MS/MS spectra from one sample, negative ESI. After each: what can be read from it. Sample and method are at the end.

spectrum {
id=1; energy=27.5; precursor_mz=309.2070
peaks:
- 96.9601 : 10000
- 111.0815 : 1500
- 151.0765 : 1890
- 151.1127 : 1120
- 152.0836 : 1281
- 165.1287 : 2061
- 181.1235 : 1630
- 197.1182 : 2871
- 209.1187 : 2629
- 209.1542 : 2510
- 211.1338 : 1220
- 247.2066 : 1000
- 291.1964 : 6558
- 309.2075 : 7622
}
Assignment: The ion is C18H29O4-. Confidence 0.99.
Fragment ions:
  m/z 111.0815 C7H11O- (C11H18O3 lost)
  m/z 151.0765 C9H11O2- (C9H18O2 lost)
  m/z 151.1127 C10H15O- (C8H14O3 lost)
  m/z 152.0836 C9H12O2-•
  m/z 165.1287 C11H17O- (C7H12O3 lost)
  m/z 181.1235 C11H17O2- (C7H12O2 lost)
  m/z 197.1182 C11H17O3- (C7H12O lost)
  m/z 209.1187 C12H17O3- (C6H12O lost)
  m/z 209.1542 C13H21O2- (C5H8O2 lost)
  m/z 211.1338 C12H19O3- (C6H10O lost)
  m/z 247.2066 C17H27O- (CH2O3 lost)
  m/z 291.1964 C18H27O3- (H2O lost)
  m/z 309.2075 precursor

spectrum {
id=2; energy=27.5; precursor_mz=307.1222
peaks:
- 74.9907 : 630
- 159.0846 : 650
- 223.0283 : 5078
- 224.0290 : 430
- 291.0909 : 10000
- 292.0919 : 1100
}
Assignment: Candidate ion formulas, none certain: C13H23O6S- (score 0.71, explains 79%); C16H20ClN2O2- (score 0.27, explains 52%). The first would be C13H24O6S as [M-H]-. Assuming C13H23O6S-: fragment formulas: 291.0909 C12H19O6S-, 223.0283 C7H11O6S-, 159.0846 C8H15OS-, 74.9907 C2H3OS-.

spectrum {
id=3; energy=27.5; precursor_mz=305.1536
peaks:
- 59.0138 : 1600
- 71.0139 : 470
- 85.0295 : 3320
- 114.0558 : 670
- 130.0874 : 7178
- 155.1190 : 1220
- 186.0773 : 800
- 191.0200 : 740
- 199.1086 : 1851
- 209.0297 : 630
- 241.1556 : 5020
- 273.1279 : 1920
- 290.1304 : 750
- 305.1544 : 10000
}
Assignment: Neutral losses: CH4O to 273.1279. Fragments with one fitting formula: 155.1190 C8H15N2O-, 130.0874 C6H12NO2-, 114.0558 C5H8NO2-, 85.0295 C4H5O2-, 71.0139 C3H3O2-, 59.0138 C2H3O2-. Candidate ion formulas, none certain: C13H25N2O4S- (score 0.36, explains 92%).

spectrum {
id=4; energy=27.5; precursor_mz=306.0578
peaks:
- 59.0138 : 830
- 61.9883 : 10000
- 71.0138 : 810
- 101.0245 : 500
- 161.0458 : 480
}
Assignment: Candidate ion formulas, none certain: C9H12N3O9- (score 0.84, explains 78%). Assuming C9H12N3O9-: fragments: 161.0458 C6H9O5-, 101.0245 C4H5O3-, 71.0138 C3H3O2-, 59.0138 C2H3O2-.

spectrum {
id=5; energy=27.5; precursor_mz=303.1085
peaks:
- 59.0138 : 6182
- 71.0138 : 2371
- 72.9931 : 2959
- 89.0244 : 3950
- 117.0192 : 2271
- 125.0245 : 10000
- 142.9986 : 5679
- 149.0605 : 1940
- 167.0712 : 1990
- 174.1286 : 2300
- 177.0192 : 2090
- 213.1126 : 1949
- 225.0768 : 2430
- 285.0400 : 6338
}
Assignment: Tentative composition C13H19O8-. Confidence 0.90.
Fragment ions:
  m/z 59.0138 C2H3O2-
  m/z 71.0138 C3H3O2-
  m/z 72.9931 C2HO3-
  m/z 89.0244 C3H5O3-
  m/z 117.0192 C4H5O4- (C9H14O4 lost)
  m/z 125.0245 C6H5O3- (C7H14O5 lost)
  m/z 142.9986 C5H3O5- (C8H16O3 lost)
  m/z 149.0605 C9H9O2- (C4H10O6 lost)
  m/z 167.0712 C9H11O3- (C4H8O5 lost)
  m/z 213.1126 C11H17O4- (C2H2O4 lost)
  m/z 225.0768 C11H13O5- (C2H6O3 lost)

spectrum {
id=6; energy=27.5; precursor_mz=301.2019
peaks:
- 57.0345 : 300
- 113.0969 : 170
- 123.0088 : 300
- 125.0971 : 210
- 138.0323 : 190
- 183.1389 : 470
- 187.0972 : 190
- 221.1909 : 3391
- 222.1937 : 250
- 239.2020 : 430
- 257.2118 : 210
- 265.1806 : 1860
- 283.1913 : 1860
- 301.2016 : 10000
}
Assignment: [M-H]- of C16H30O5; a weak lead is xi-8-Hydroxyhexadecanedioic acid, O=C(O)CCCCCCCC(O)CCCCCCC(=O)O or something close to it. Confidence 0.51.
Fragment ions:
  m/z 57.0345 C3H5O-
  m/z 113.0969 C7H13O- (C9H16O4 lost)
  m/z 125.0971 C8H13O- (C8H16O4 lost)
  m/z 183.1389 C11H19O2- (C5H10O3 lost)
  m/z 187.0972 C9H15O4- (C7H14O lost)
  m/z 221.1909 C15H25O- (CH4O4 lost)
  m/z 239.2020 C15H27O2- (CH2O3 lost)
  m/z 257.2118 C15H29O3- (CO2 lost)
  m/z 265.1806 C16H25O3- (2 H2O lost)
  m/z 283.1913 C16H27O4- (H2O lost)
  m/z 301.2016 precursor
Possible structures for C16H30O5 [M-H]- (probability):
  xi-8-Hydroxyhexadecanedioic acid, O=C(O)CCCCCCCC(O)CCCCCCC(=O)O: 0.34
  xi-7-Hydroxyhexadecanedioic acid, O=C(O)CCCCCCCCC(O)CCCCCC(=O)O: 0.08
  5-hydroxyhexadecanedioic acid, O=C(O)CCCCCCCCCCC(O)CCCC(=O)O: 0.05
  none of these: 0.53

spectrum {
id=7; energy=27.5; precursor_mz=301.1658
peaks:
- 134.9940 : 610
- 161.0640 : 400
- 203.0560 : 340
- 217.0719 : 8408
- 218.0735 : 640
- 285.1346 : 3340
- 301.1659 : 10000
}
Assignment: Candidate ion formulas, none certain: C15H25O6- (score 0.88, explains 60%). The first would be C15H26O6 as [M-H]-. Assuming C15H25O6-: assigned ions: 285.1346 C14H21O6-, 217.0719 C9H13O6-, 203.0560 C8H11O6-, 134.9940 C3H3O6-.

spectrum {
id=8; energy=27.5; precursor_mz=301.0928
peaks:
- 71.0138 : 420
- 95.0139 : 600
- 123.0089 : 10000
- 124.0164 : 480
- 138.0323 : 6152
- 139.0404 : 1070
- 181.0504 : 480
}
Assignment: [M-H]- of C13H18O8; a weak lead is Tachioside, COc1cc(OC2OC(CO)C(O)C(O)C2O)ccc1O or something close to it. Likely class: Organooxygen compounds. Confidence 0.51.
Fragment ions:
  m/z 71.0138 C3H3O2-
  m/z 95.0139 C5H3O2-
  m/z 138.0323 C7H6O3-•
  m/z 139.0404 C7H7O3- (C6H10O5 lost)
  m/z 181.0504 C9H9O4- (C4H8O4 lost)
Possible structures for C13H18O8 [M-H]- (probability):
  Tachioside, COc1cc(OC2OC(CO)C(O)C(O)C2O)ccc1O: 0.18
  Methoxybenzenediol + O-Hex, COc1cc(O)ccc1OC1OC(CO)C(O)C(O)C1O: 0.05
  none of these: 0.77

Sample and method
Source given for the study: Saraca dives
MS platform: Q Exactive
Title: Reference metabolome of Saraca dives, several tissues, redundant spectra removed
